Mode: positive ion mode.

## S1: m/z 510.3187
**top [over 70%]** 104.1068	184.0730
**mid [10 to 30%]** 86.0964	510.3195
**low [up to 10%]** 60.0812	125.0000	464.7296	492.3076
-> A weak lead: LPC 16:1;O, C24H48NO8P, [M+H]+. It comes off at 5.5 min.
Peak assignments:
510.3195 = C24H49NO8P+ (precursor)
492.3076 = C24H47NO7P+ loss of H2O
184.0730 = C5H15NO4P+
125.0000 = C2H6O4P+
104.1068 = C5H14NO+
86.0964 = C5H12N+

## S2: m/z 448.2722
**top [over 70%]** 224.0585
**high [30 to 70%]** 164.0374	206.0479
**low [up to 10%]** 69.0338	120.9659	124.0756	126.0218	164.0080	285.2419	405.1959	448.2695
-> Tentative formulas, best first: C22H42NO6S+ (63% of fragment height). Top candidate: [M+H]+ of C22H41NO6S. Under C22H42NO6S+: main product ions: 285.2419 C17H33O3+, 224.0585 C7H14NO5S+, 206.0479 C7H12NO4S+, 164.0374 C5H10NO3S+, 126.0218 C2H8NO3S+. It comes off at 5.5 min.

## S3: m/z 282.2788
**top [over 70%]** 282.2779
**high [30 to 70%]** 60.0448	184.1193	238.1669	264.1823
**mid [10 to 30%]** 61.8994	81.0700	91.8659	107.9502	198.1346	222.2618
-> Ion formula probably C18H36NO+. It comes off at 5.7 min.

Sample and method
Source given for the study: environmental samples
MS platform: Q Exactive
Method: C18 reversed-phase, positive mode, Q Exactive DDA
Study: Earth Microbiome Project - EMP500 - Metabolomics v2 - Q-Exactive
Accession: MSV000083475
